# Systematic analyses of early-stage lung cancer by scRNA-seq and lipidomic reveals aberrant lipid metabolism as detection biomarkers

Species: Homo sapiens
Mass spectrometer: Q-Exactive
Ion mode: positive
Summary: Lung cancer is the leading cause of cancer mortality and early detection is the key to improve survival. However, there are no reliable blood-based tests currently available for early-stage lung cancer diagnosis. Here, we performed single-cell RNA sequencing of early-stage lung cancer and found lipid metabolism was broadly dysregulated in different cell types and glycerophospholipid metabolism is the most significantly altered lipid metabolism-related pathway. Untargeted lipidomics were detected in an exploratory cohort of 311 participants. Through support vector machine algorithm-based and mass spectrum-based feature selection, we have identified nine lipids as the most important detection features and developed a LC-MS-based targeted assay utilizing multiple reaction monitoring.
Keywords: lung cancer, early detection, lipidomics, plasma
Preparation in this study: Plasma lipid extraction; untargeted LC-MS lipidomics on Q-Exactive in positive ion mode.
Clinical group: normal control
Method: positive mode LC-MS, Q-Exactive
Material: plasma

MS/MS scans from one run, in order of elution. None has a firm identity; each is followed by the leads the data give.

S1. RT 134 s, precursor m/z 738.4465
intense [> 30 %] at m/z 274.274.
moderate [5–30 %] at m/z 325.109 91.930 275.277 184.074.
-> Formula candidates: C36H68NO12S+ 0.08. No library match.

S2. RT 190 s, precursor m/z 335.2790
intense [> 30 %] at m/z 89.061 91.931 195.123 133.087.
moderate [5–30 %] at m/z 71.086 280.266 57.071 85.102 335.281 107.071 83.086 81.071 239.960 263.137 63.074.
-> Ion formula probably C18H39O5+.
Possible structures for C18H38O5 [M+H]+ (probability): 2-[2-[2-(2-decoxyethoxy)ethoxy]ethoxy]ethanol, CCCCCCCCCCOCCOCCOCCOCCO: 0.29; 2-[2-[2-[2-(2-methylnonoxy)ethoxy]ethoxy]ethoxy]ethanol, CCCCCCCC(C)COCCOCCOCCOCCO: 0.04; 2-[2-[2-[2-(3-methylnonoxy)ethoxy]ethoxy]ethoxy]ethanol, CCCCCCC(C)CCOCCOCCOCCOCCO: 0.04; none of these: 0.63

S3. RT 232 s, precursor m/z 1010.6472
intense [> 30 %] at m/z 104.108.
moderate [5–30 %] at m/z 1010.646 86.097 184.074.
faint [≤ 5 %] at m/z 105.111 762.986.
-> Small ions: 104.108 C5H14NO+, 86.097 C5H12N+. Often a marker: 104.108 (choline); isomers are possible. No formula scored well. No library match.

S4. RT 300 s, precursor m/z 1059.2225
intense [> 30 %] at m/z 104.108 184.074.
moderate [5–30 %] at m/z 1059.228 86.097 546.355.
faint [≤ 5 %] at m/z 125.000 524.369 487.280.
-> Small ions: 104.108 C5H14NO+, 86.097 C5H12N+. Often a marker: 104.108 (choline); isomers are possible. No formula scored well. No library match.

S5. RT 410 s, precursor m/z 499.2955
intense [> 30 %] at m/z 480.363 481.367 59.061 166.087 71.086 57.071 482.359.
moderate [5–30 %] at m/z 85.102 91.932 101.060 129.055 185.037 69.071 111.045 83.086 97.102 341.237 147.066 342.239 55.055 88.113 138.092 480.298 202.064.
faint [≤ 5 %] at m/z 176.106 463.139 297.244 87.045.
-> Small ions: 71.086 C5H11+, 59.061 C2H7N2+, 57.071 C4H9+. No formula scored well. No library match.
